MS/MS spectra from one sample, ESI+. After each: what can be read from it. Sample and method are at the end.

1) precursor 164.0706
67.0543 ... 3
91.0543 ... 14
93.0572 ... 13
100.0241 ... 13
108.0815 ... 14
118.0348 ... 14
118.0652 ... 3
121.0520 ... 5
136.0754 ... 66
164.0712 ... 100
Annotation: Small ions: 136.0754 C8H10NO+, 91.0543 C7H7+. Formula: undetermined. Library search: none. It comes off at 38 s.

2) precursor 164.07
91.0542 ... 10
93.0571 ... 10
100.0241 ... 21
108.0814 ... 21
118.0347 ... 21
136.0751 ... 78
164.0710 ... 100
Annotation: Small ions: 108.0814 C7H10N+, 91.0542 C7H7+. Formula: undetermined. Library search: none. It comes off at 73 s.

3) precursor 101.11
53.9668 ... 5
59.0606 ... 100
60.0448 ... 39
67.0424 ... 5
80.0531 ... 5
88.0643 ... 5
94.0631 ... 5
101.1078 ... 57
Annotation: Formula: undetermined. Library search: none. It comes off at 92 s.

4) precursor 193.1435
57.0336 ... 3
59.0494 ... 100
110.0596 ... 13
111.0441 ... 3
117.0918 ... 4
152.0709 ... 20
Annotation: Small ions: 59.0494 C3H7O+. Formula: undetermined. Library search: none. It comes off at 98 s.

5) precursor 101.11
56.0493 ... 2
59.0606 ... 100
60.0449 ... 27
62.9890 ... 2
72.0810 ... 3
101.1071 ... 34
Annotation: Formula: undetermined. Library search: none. It comes off at 157 s.

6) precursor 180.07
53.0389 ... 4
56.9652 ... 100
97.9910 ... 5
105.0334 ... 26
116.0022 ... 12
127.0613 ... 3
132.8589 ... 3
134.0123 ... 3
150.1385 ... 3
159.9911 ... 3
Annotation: Likely calcium adduct ion: CaC8H14NO+. Estimated probability 0.64. It comes off at 172 s.

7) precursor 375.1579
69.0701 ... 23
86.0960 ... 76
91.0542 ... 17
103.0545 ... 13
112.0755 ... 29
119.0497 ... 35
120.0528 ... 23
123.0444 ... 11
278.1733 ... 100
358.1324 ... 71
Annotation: Small ions: 123.0444 C7H7O2+, 112.0755 C6H10NO+, 103.0545 C8H7+, 91.0542 C7H7+, 86.0960 C5H12N+, 69.0701 C5H9+. Formula: undetermined. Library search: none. It comes off at 212 s.

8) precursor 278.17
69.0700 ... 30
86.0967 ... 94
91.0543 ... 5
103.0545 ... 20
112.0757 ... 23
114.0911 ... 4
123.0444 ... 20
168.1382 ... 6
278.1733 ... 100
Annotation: Small ions: 112.0757 C6H10NO+, 103.0545 C8H7+, 86.0967 C5H12N+, 69.0700 C5H9+. Formula: undetermined. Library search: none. It comes off at 213 s.

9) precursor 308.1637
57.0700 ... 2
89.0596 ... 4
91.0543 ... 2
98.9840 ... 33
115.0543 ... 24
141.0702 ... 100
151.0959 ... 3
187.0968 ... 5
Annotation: Small ions: 141.0702 C11H9+, 115.0543 C9H7+. Formula: undetermined. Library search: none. It comes off at 231 s.

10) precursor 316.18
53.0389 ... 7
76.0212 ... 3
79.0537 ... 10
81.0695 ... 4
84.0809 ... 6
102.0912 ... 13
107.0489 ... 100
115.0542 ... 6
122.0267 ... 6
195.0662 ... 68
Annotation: Small ions: 115.0542 C9H7+, 107.0489 C7H7O+, 102.0912 C5H12NO+, 84.0809 C5H10N+, 79.0537 C6H7+, 53.0389 C4H5+. Formula: undetermined. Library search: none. It comes off at 235 s.

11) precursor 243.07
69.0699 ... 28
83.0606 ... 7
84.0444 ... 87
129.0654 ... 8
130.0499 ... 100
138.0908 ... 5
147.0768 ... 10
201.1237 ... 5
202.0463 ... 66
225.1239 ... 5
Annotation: Small ions: 147.0768 C5H11N2O3+, 129.0654 C5H9N2O2+, 69.0699 C5H9+. Formula: undetermined. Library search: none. It comes off at 323 s.

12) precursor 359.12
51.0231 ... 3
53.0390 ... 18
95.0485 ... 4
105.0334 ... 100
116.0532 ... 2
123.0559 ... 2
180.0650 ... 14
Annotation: Small ions: 53.0390 C4H5+. Formula: undetermined. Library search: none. It comes off at 329 s.

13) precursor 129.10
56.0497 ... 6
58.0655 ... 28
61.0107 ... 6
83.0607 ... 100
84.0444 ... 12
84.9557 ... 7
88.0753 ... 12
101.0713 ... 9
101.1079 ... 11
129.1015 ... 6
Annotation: Small ions: 88.0753 C4H10NO+, 83.0607 C4H7N2+. Formula: undetermined. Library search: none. It comes off at 337 s.

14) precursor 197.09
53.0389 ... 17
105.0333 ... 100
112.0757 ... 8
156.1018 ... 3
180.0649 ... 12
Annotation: Small ions: 112.0757 C6H10NO+, 53.0389 C4H5+. Formula: undetermined. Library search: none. It comes off at 338 s.

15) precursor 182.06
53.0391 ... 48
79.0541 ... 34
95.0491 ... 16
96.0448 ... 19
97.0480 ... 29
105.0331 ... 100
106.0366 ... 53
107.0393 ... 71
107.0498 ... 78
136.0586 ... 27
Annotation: Small ions: 53.0391 C4H5+. Formula: undetermined. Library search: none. It comes off at 342 s.

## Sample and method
Species: Homo sapiens
MS platform: Q Exactive
Study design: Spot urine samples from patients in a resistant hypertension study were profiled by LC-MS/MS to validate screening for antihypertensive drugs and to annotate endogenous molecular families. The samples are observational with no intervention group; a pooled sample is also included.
Smoking: ExSmoker
Extract: chloroform/methanol/water (1:3:1)
Material: urine
Clinical group: resistant hypertension patients
Method: pHILIC, Q Exactive, positive mode MS/MS
Data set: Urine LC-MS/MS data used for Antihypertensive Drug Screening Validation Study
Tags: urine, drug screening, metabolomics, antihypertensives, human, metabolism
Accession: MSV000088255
